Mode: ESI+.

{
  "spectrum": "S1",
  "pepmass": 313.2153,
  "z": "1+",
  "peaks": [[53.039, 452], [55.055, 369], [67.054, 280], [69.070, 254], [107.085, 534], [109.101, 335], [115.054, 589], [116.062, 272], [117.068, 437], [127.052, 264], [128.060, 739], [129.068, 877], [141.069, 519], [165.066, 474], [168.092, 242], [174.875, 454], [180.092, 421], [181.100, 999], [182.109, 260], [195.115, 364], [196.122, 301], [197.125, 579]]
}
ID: Ion C21H29O2+, likely [M+H]+ of C21H28O2; structure open. RT 7.3 min.

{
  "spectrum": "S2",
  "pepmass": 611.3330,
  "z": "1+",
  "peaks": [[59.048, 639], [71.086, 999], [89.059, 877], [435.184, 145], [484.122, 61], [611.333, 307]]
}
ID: Low-mass fragments fit 89.059 C4H9O2+, 71.086 C5H11+, 59.048 C3H7O+. RT 7.0 min.

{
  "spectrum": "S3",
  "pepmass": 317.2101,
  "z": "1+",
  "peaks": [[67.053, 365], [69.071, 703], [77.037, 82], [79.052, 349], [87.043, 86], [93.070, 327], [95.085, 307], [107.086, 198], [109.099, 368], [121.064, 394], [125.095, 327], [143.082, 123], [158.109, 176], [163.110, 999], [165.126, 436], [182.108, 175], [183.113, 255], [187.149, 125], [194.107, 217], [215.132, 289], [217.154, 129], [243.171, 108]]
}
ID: Best ion formula, uncertain: C20H29O3+. Some main peaks are unassigned, so the spectrum may be mixed. RT 6.9 min.

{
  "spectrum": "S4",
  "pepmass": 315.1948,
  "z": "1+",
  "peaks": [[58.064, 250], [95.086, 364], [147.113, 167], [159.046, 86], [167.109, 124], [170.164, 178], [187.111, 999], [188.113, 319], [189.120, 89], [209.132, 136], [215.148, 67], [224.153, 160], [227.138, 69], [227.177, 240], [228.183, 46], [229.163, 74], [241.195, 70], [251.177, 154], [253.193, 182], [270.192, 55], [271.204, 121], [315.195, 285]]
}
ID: Mass differences fit CO2 to 271.204. Likely CC(C)c1ccc2c(c1)C(=O)CC1C(C)(C(=O)O)CCCC21C or a close isomer (C20H26O3, [M+H]+). Class: Prenol lipids. Confidence 0.74. RT 7.1 min.
Chance of each structure for C20H26O3 [M+H]+: CC(C)c1ccc2c(c1)C(=O)CC1C(C)(C(=O)O)CCCC21C, p=43%; something else, p=57%

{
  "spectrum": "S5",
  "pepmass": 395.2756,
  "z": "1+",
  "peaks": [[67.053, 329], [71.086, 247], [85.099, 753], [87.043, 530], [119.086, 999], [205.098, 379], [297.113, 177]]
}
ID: Low-mass fragments fit 119.086 C9H11+, 87.043 C4H7O2+, 71.086 C5H11+. RT 7.1 min.

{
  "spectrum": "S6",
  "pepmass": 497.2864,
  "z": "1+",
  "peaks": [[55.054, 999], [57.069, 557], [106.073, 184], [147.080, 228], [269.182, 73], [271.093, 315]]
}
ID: Ion C28H42NaO6+, likely [M+Na]+ of C28H42O6; structure open. Class: Prenol lipids. This scan alone may not settle the call. Confidence 0.79. RT 6.9 min.

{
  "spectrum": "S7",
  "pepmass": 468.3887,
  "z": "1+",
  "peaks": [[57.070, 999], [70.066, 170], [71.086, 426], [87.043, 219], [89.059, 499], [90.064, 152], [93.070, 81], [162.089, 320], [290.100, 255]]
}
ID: [M+NH4]+ of C24H50O7; a weak lead is Hexaethylene glycol monododecyl ether, CCCCCCCCCCCCOCCOCCOCCOCCOCCOCCO or something close to it. Class: Organooxygen compounds. Confidence 0.51. RT 6.9 min.
Chance of each structure for C24H50O7 [M+NH4]+: Hexaethylene glycol monododecyl ether, CCCCCCCCCCCCOCCOCCOCCOCCOCCOCCO, p=51%; something else, p=49%

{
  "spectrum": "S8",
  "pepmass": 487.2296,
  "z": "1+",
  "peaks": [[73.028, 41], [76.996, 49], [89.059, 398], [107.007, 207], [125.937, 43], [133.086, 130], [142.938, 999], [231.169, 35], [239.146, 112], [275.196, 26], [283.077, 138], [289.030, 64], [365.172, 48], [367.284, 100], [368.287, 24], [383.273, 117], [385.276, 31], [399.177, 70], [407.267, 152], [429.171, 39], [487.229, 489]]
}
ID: Low-mass fragments fit 133.086 C6H13O3+, 89.059 C4H9O2+. RT 7.3 min.

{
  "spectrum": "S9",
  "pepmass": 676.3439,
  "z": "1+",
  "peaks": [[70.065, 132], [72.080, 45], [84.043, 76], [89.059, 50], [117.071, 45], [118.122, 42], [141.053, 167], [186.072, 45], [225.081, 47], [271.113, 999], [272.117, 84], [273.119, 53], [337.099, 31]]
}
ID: Low-mass fragments fit 84.043 C4H6NO+, 70.065 C4H8N+. RT 7.1 min.

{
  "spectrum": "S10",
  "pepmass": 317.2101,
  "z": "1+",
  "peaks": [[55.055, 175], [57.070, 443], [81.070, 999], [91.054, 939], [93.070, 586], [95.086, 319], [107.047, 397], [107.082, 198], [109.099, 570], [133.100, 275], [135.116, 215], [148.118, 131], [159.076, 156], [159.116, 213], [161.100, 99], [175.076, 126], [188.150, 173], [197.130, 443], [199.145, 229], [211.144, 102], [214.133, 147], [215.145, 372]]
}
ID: Ion C20H29O3+, likely [M+H]+ of C20H28O3; structure open. Confidence 0.71. RT 6.9 min.
Chance of each structure for C20H28O3 [M+H]+: hydroxyretinoate, CC(C=CC1=C(C)C(O)CCC1(C)C)=CC=CC(C)=CC(=O)O, p=46%; something else, p=54%

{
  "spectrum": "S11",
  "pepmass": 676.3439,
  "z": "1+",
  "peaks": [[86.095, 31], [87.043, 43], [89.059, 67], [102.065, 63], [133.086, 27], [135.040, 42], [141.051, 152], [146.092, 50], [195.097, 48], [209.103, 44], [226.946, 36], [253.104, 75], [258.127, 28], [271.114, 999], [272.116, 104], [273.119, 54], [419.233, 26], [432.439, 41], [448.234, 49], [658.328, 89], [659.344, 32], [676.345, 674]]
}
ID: Low-mass fragments fit 146.092 C5H12N3O2+, 102.065 C3H8N3O+, 89.059 C4H9O2+. RT 7.1 min.

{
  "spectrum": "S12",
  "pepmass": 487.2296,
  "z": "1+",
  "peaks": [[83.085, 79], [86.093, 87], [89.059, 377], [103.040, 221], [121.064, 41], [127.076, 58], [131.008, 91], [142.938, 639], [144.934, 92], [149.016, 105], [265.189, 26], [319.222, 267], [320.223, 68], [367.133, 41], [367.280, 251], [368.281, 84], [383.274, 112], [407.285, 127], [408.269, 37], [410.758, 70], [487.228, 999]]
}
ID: Low-mass fragments fit 103.040 C4H7O3+, 89.059 C4H9O2+, 83.085 C6H11+. RT 7.2 min.

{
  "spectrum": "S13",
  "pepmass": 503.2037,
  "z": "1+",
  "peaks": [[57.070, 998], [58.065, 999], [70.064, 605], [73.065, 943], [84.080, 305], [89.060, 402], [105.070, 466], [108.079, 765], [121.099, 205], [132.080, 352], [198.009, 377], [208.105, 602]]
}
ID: Low-mass fragments fit 70.064 C4H8N+, 58.065 C3H8N+, 57.070 C4H9+. RT 7.3 min.

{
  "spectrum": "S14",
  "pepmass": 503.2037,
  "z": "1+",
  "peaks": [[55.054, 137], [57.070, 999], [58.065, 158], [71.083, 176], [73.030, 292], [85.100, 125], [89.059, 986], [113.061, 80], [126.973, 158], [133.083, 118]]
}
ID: Low-mass fragments fit 89.059 C4H9O2+, 58.065 C3H8N+, 57.070 C4H9+. RT 7.3 min.

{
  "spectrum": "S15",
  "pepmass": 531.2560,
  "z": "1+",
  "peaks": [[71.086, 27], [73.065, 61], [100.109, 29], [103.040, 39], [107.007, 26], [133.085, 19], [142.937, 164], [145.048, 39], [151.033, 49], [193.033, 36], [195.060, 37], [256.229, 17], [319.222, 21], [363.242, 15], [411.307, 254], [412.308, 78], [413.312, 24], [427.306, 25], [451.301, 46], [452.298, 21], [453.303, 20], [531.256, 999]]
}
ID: Mass differences fit SO3 to 451.301. Low-mass fragments fit 103.040 C4H7O3+, 73.065 C4H9O+, 71.086 C5H11+. RT 7.3 min.

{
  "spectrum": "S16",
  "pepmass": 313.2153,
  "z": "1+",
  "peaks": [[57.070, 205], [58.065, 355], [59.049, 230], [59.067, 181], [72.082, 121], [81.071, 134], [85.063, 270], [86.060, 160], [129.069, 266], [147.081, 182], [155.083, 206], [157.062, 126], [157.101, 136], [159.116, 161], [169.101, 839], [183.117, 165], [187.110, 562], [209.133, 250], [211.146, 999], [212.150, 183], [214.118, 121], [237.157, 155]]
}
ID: Ion C21H29O2+, likely [M+H]+ of C21H28O2; structure open. Confidence 0.77. RT 7.3 min.
Chance of each structure: COC(=O)C1(C)CCCC2(C)c3ccc(C(C)C)cc3C(O)CC12 as [M+H-H2O]+, p=12%; COC(=O)C1(C)CCCC2(C)c3ccc(C(C)C)cc3C=CC12 as [M+H]+, p=7%; something else, p=81%

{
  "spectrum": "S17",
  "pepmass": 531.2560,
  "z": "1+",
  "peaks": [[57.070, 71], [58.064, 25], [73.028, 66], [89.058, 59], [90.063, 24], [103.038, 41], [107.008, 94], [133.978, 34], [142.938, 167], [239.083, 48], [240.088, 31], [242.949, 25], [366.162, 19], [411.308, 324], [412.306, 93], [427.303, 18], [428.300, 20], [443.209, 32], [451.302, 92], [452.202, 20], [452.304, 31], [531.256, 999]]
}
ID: Low-mass fragments fit 103.038 C4H7O3+, 73.028 C3H5O2+, 57.070 C4H9+. RT 7.3 min.

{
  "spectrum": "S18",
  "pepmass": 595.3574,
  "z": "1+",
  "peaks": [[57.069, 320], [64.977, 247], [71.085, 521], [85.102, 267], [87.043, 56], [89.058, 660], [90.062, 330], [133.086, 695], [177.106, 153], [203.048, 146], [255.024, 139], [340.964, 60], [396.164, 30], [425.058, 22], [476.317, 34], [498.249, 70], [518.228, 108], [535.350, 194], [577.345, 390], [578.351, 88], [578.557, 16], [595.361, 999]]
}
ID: Mass differences fit H2O to 577.345. Low-mass fragments fit 85.102 C6H13+, 71.085 C5H11+, 57.069 C4H9+. RT 7.0 min.

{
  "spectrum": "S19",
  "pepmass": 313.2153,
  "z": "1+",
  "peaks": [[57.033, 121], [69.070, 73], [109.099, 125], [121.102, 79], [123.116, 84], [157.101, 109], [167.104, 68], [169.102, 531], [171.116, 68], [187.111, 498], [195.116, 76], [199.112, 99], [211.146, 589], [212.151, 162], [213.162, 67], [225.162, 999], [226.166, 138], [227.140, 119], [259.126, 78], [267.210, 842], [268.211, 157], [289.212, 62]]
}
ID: Mass differences fit CH2O2 to 267.210. Ion C21H29O2+, likely [M+H]+ of C21H28O2; structure open. Confidence 0.72. RT 7.3 min.

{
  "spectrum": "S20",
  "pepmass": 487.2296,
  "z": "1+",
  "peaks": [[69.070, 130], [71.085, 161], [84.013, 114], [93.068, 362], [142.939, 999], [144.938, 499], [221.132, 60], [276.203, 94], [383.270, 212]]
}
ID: Low-mass fragments fit 71.085 C5H11+, 69.070 C5H9+. RT 7.3 min.

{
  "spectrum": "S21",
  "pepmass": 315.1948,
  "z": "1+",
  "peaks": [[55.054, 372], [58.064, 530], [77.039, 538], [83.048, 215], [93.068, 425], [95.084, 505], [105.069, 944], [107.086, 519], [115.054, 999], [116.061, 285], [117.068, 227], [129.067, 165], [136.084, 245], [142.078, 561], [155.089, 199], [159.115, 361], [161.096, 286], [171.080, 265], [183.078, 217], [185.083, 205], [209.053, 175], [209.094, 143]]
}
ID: Ion C20H27O3+, likely [M+H]+ of C20H26O3; structure open. Confidence 0.73. RT 7.1 min.

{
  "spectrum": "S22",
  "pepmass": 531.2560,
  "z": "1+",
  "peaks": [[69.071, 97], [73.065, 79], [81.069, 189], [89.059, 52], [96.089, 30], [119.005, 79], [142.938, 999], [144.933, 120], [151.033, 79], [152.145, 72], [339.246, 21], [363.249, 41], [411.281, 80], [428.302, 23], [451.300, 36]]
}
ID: Low-mass fragments fit 89.059 C4H9O2+, 81.069 C6H9+, 69.071 C5H9+. RT 7.3 min.

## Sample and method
Species: Tolypocladium inflatum
Acquired on: 6545 Q-TOF LC/MS
Preparation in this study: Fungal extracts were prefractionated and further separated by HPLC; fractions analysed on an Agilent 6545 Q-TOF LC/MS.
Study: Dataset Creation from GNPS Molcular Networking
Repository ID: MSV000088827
